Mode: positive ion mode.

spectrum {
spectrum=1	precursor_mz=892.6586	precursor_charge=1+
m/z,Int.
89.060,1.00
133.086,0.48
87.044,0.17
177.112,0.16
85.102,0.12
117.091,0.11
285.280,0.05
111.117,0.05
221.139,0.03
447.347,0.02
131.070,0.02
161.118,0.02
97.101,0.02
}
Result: [M+NH4]+ of C44H90O16; a weak lead is CCCCCCCCCCCCCCOCCOCCOCCOCCOCCOCCOCCOCCOCCOCCOCCOCCOCCOCCOCCO or something close to it. RT 672 s.
Peak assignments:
- m/z 85.102 C6H13+
- m/z 87.044 C4H7O2+
- m/z 89.060 C4H9O2+
- m/z 111.117 C8H15+
- m/z 117.091 C6H13O2+
- m/z 133.086 C6H13O3+
- m/z 177.112 C8H17O4+
- m/z 285.280 C18H37O2+
Possible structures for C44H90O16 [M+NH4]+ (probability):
- 0.33 CCCCCCCCCCCCCCOCCOCCOCCOCCOCCOCCOCCOCCOCCOCCOCCOCCOCCOCCOCCO
- 0.67 other

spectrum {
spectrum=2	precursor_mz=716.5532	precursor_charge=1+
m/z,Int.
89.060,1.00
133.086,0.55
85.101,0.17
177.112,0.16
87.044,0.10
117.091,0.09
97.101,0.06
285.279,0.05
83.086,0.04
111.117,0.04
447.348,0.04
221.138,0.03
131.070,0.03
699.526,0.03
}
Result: [M+NH4]+ of C36H74O12; a weak lead is CCCCCCCCCCCCCCOCCOCCOCCOCCOCCOCCOCCOCCOCCOCCOCCO or something close to it. Class: Organooxygen compounds. RT 675 s.
Peak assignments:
- m/z 85.101 C6H13+
- m/z 87.044 C4H7O2+
- m/z 89.060 C4H9O2+
- m/z 97.101 C7H13+
- m/z 117.091 C6H13O2+
- m/z 133.086 C6H13O3+
- m/z 177.112 C8H17O4+
- m/z 285.279 C18H37O2+
Possible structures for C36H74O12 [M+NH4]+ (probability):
- 0.69 CCCCCCCCCCCCCCOCCOCCOCCOCCOCCOCCOCCOCCOCCOCCOCCO
- 0.31 other

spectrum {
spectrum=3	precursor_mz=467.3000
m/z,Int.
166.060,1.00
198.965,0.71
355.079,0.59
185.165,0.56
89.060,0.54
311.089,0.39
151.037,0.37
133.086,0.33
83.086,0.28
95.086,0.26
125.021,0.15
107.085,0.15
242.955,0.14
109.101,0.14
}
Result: Fragments with one fitting formula: 133.086 C6H13O3+, 109.101 C8H13+, 107.085 C8H11+, 95.086 C7H11+, 89.060 C4H9O2+, 83.086 C6H11+. RT 697 s.

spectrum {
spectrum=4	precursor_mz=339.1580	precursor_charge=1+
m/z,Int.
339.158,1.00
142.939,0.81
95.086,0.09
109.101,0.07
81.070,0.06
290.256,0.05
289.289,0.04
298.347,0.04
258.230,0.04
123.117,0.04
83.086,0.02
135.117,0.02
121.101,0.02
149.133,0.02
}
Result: Fragments with one fitting formula: 109.101 C8H13+, 95.086 C7H11+, 81.070 C6H9+. RT 703 s.

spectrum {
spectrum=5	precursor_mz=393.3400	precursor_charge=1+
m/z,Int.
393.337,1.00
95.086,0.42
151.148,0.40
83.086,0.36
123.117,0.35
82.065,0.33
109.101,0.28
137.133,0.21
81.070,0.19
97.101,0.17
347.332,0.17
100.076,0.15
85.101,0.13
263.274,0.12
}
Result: Fragments with one fitting formula: 151.148 C11H19+, 137.133 C10H17+, 123.117 C9H15+, 109.101 C8H13+, 100.076 C5H10NO+, 97.101 C7H13+, 95.086 C7H11+, 85.101 C6H13+, 83.086 C6H11+, 82.065 C5H8N+, 81.070 C6H9+. RT 707 s.

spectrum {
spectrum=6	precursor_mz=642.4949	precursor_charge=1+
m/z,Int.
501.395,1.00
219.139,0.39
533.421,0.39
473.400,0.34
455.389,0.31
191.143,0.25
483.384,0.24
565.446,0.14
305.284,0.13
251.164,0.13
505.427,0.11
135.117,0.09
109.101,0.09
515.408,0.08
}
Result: C36H68NO8+; most likely C36H64O8 as [M+NH4]+. No structure assigned. Much of the strong signal is not assigned to this ion. RT 718 s.

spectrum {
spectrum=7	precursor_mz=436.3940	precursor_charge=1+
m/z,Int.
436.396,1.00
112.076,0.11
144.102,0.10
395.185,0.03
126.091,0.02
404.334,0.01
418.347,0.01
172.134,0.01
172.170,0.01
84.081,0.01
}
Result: Fragments with one fitting formula: 172.170 C10H22NO+, 172.134 C9H18NO2+, 144.102 C7H14NO2+, 126.091 C7H12NO+, 112.076 C6H10NO+, 84.081 C5H10N+. RT 722 s.

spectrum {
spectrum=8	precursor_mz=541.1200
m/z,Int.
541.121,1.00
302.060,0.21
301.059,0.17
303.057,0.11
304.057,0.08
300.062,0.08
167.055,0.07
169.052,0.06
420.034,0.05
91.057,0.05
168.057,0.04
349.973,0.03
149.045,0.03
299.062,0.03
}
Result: Fragments with one fitting formula: 149.045 C5H9O5+. RT 723 s.

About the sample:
Source given for the study: environmental samples
Acquired on: Q Exactive
Extract: solid-phase extraction (PPL)
Material: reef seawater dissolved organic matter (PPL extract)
Setting: coral reef, Moorea
Data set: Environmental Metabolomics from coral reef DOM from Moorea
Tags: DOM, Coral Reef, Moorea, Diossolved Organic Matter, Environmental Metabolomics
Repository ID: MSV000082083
